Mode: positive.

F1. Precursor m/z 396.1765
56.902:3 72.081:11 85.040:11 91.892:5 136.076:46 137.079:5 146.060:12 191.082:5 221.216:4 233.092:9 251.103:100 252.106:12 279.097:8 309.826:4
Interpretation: [M+H]+ of C18H25N3O7; a weak lead is Asp-Tyr-Val, CC(C)C(NC(=O)C(Cc1ccc(O)cc1)NC(=O)C(N)CC(=O)O)C(=O)O or something close to it. tR 1.9 min.
Ranked candidates for C18H25N3O7 [M+H]+: 62% Asp-Tyr-Val, CC(C)C(NC(=O)C(Cc1ccc(O)cc1)NC(=O)C(N)CC(=O)O)C(=O)O; 4% Tyr-Asp-Val, CC(C)C(NC(=O)C(CC(=O)O)NC(=O)C(N)Cc1ccc(O)cc1)C(=O)O; 34% something else
Peak formulas, by exact mass: 72.081 = C4H10N+; 85.040 = C3H5N2O+; 136.076 = C8H10NO+; 146.060 = C9H8NO+; 191.082 = C10H11N2O2+; 233.092 = C12H13N2O3+; 251.103 = C12H15N2O4+; 279.097 = C13H15N2O5+

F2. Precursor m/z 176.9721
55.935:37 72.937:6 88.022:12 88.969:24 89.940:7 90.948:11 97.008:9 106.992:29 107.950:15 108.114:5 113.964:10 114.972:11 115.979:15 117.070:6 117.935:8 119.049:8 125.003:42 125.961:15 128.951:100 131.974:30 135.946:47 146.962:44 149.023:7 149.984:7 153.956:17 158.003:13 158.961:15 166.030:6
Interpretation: Likely inorganic or metal-containing ion. tR 1.9 min.

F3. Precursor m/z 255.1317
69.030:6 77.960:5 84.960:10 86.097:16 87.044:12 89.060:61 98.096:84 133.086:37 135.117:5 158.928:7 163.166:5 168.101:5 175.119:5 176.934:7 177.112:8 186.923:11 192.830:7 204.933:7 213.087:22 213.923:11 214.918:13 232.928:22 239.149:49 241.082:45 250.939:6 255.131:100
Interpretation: Ion C10H20N2NaO4+, likely [M+Na]+ of C10H20N2O4; structure open. Class: Carboxylic acids and derivatives. A better scan would help confirm this. tR 1.9 min.
Peak formulas, by exact mass: 86.097 = C5H12N+; 87.044 = C4H7O2+; 89.060 = C4H9O2+; 98.096 = C6H12N+; 133.086 = C6H13O3+; 135.117 = C10H15+; 168.101 = C7H15NNaO2+ (loss of C3H5NO2); 177.112 = C8H17O4+ (loss of C2H3N2Na); 255.131 = C10H20N2NaO4+ precursor

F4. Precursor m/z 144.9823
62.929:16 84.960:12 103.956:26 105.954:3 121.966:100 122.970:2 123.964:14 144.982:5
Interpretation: Likely inorganic or metal-containing ion. tR 2.0 min.

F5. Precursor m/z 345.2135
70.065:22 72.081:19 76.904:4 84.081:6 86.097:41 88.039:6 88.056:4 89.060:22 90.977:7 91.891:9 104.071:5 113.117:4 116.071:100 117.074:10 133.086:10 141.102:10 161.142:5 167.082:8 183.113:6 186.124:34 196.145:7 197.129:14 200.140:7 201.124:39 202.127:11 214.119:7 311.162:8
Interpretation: Ion C15H29N4O5+, likely [M+H]+ of C15H28N4O5; structure open. tR 2.0 min.
Peak formulas, by exact mass: 70.065 = C4H8N+; 72.081 = C4H10N+; 84.081 = C5H10N+; 86.097 = C5H12N+; 88.039 = C3H6NO2+; 89.060 = C4H9O2+; 104.071 = C4H10NO2+; 116.071 = C5H10NO2+; 133.086 = C6H13O3+; 141.102 = C7H13N2O+; 167.082 = C8H11N2O2+; 183.113 = C9H15N2O2+; 186.124 = C8H16N3O2+; 196.145 = C10H18N3O+; 197.129 = C10H17N2O2+; 200.140 = C9H18N3O2+; 201.124 = C9H17N2O3+; 214.119 = C9H16N3O3+

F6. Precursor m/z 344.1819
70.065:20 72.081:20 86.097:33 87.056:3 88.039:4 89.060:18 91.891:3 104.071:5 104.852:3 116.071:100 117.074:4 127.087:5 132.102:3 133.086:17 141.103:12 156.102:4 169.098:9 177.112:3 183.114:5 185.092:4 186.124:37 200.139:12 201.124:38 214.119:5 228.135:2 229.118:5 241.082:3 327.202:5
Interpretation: [M+H]+ of C15H25N3O6; a weak lead is Asp-Leu-Pro, CC(C)CC(NC(=O)C(N)CC(=O)O)C(=O)N1CCCC1C(=O)O or something close to it. tR 2.0 min.
Peak formulas, by exact mass: 70.065 = C4H8N+; 72.081 = C4H10N+; 86.097 = C5H12N+; 88.039 = C3H6NO2+; 89.060 = C4H9O2+; 104.071 = C4H10NO2+; 116.071 = C5H10NO2+; 127.087 = C6H11N2O+; 133.086 = C6H13O3+; 141.103 = C7H13N2O+; 169.098 = C8H13N2O2+; 183.114 = C9H15N2O2+; 186.124 = C8H16N3O2+; 200.139 = C9H18N3O2+; 201.124 = C9H17N2O3+; 214.119 = C9H16N3O3+; 229.118 = C10H17N2O4+

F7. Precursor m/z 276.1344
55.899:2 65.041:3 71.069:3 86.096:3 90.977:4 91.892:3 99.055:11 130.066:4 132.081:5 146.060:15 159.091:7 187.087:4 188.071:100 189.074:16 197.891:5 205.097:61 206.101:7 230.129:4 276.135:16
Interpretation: [M+H]+ of C14H17N3O3; probably Alanyl-tryptophan, CC(N)C(=O)NC(Cc1c[nH]c2ccccc12)C(=O)O or a near isomer. Class: Carboxylic acids and derivatives. tR 2.0 min.
Ranked candidates for C14H17N3O3 [M+H]+: 74% Alanyl-tryptophan, CC(N)C(=O)NC(Cc1c[nH]c2ccccc12)C(=O)O; 26% something else
Peak formulas, by exact mass: 99.055 = C4H7N2O+; 132.081 = C9H10N+; 146.060 = C9H8NO+; 159.091 = C10H11N2+; 187.087 = C11H11N2O+ (loss of C3H7NO2); 188.071 = C11H10NO2+ (loss of C3H8N2O); 205.097 = C11H13N2O2+ (loss of C3H5NO); 230.129 = C13H16N3O+ (loss of CH2O2); 276.135 = C14H18N3O3+ precursor

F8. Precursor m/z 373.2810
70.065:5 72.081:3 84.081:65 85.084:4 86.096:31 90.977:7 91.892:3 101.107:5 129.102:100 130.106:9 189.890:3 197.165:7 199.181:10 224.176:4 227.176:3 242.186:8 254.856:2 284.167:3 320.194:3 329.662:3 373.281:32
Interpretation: Ion C18H37N4O4+, likely [M+H]+ of C18H36N4O4; structure open. Class: Polypeptides. tR 2.0 min.
Ranked candidates for C18H36N4O4 [M+H]+: 8% Lys-Leu-Leu, CC(C)CC(NC(=O)C(CC(C)C)NC(=O)C(N)CCCCN)C(=O)O; 4% Lys-Leu-Ile, CCC(C)C(NC(=O)C(CC(C)C)NC(=O)C(N)CCCCN)C(=O)O; 4% Lys-Ile-Leu, CCC(C)C(NC(=O)C(N)CCCCN)C(=O)NC(CC(C)C)C(=O)O; 4% Lys-Ile-Ile, CCC(C)C(NC(=O)C(NC(=O)C(N)CCCCN)C(C)CC)C(=O)O; 80% something else
Peak formulas, by exact mass: 70.065 = C4H8N+; 84.081 = C5H10N+; 86.096 = C5H12N+; 101.107 = C5H13N2+; 129.102 = C6H13N2O+; 197.165 = C11H21N2O+; 199.181 = C11H23N2O+; 224.176 = C12H22N3O+; 242.186 = C12H24N3O2+; 373.281 = C18H37N4O4+ precursor

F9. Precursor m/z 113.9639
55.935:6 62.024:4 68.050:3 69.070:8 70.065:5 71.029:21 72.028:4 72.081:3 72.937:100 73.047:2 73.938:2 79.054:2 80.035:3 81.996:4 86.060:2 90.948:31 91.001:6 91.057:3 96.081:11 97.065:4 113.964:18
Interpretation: Likely iron adduct ion: FeC2H4NO+. tR 2.0 min.

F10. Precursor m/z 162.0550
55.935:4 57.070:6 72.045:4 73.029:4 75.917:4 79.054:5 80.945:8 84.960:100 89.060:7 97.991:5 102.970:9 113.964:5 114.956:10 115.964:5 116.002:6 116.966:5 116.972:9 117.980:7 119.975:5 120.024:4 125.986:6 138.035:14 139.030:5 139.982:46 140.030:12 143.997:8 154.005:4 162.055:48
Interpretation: Composition C9H8NO2+; not identified further. Possibly formed in the source. Some main peaks are unassigned, so the spectrum may be mixed. tR 2.0 min.

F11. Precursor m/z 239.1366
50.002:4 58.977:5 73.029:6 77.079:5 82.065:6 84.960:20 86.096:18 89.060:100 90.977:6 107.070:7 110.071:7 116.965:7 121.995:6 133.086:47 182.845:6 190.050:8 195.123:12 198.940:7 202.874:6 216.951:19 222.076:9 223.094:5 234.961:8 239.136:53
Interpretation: Ion C10H20N2NaO3+, likely [M+Na]+ of C10H20N2O3; structure open. This ion alone may not settle the call. tR 2.0 min.
Peak formulas, by exact mass: 50.002 = C3N+; 73.029 = C3H5O2+; 82.065 = C5H8N+; 86.096 = C5H12N+; 89.060 = C4H9O2+; 107.070 = C4H11O3+; 133.086 = C6H13O3+; 239.136 = C10H20N2NaO3+ precursor

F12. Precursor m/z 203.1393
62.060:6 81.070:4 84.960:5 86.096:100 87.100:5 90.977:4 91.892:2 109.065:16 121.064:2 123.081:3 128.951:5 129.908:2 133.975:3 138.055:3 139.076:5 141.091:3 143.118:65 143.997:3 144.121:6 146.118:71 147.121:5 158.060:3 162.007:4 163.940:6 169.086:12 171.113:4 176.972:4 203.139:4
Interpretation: [M+H]+ of C9H18N2O3; a weak lead is methyl (2S)-2-[(2-aminoacetyl)amino]-4-methylpentanoate, COC(=O)C(CC(C)C)NC(=O)CN or something close to it. Class: Carboxylic acids and derivatives. tR 2.0 min.
Ranked candidates for C9H18N2O3 [M+H]+: 63% methyl (2S)-2-[(2-aminoacetyl)amino]-4-methylpentanoate, COC(=O)C(CC(C)C)NC(=O)CN; 3% methyl (2S,3S)-2-[(2-aminoacetyl)amino]-3-methylpentanoate, CCC(C)C(NC(=O)CN)C(=O)OC; 34% something else
Peak formulas, by exact mass: 62.060 = C2H8NO+; 86.096 = C5H12N+; 109.065 = C7H9O+ (loss of C2H10N2O2); 139.076 = C8H11O2+ (loss of CH8N2O); 143.118 = C7H15N2O+ (loss of C2H4O2); 146.118 = C7H16NO2+ (loss of C2H3NO); 171.113 = C8H15N2O2+ (loss of CH4O); 203.139 = C9H19N2O3+ precursor

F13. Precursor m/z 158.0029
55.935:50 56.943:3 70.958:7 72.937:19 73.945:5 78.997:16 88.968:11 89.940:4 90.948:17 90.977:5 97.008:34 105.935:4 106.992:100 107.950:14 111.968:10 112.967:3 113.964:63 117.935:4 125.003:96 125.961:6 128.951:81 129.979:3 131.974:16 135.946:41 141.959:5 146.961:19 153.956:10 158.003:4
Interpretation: Likely inorganic or metal-containing ion. A better scan would help confirm this. tR 2.1 min.

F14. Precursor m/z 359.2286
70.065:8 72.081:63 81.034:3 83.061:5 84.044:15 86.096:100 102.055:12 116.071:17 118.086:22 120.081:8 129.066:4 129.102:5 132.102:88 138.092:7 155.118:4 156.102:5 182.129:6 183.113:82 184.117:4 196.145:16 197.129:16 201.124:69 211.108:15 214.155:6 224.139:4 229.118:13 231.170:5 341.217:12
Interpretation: [M+H]+ of C16H30N4O5; a weak lead is Gln-Val-Leu, CC(C)CC(NC(=O)C(NC(=O)C(N)CCC(N)=O)C(C)C)C(=O)O or something close to it. tR 2.1 min.
Ranked candidates for C16H30N4O5 [M+H]+: 33% Gln-Val-Leu, CC(C)CC(NC(=O)C(NC(=O)C(N)CCC(N)=O)C(C)C)C(=O)O; 12% Gln-Val-Ile, CCC(C)C(NC(=O)C(NC(=O)C(N)CCC(N)=O)C(C)C)C(=O)O; 55% something else
Peak formulas, by exact mass: 70.065 = C4H8N+; 72.081 = C4H10N+; 83.061 = C4H7N2+; 84.044 = C4H6NO+; 86.096 = C5H12N+; 102.055 = C4H8NO2+; 116.071 = C5H10NO2+; 118.086 = C5H12NO2+; 120.081 = C8H10N+; 129.066 = C5H9N2O2+; 129.102 = C6H13N2O+; 132.102 = C6H14NO2+; 138.092 = C8H12NO+; 155.118 = C8H15N2O+; 156.102 = C8H14NO2+; 182.129 = C9H16N3O+; 183.113 = C9H15N2O2+; 196.145 = C10H18N3O+; 197.129 = C10H17N2O2+; 201.124 = C9H17N2O3+; 211.108 = C10H15N2O3+; 214.155 = C10H20N3O2+; 224.139 = C11H18N3O2+; 229.118 = C10H17N2O4+; 231.170 = C11H23N2O3+; 341.217 = C16H29N4O4+ (loss of H2O)

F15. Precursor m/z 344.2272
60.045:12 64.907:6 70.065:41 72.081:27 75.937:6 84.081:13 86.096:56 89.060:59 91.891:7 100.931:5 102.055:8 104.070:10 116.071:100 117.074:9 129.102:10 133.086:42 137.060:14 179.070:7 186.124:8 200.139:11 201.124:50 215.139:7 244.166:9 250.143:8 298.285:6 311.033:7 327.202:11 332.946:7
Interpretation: Best ion formula, uncertain: C14H34NO8+. Class: Organooxygen compounds. tR 2.1 min.
Peak formulas, by exact mass: 89.060 = C4H9O2+; 133.086 = C6H13O3+; 137.060 = C8H9O2+; 179.070 = C10H11O3+; 327.202 = C14H31O8+ (loss of NH3)

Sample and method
Organism: Homo sapiens
Acquired on: Q Exactive
Preparation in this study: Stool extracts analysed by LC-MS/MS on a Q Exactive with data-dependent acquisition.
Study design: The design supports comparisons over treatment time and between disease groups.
Sample metadata: material: feces; time: week 14; clinical group: ulcerative colitis
Study: Untargeted Metabolomics Samples UCSD
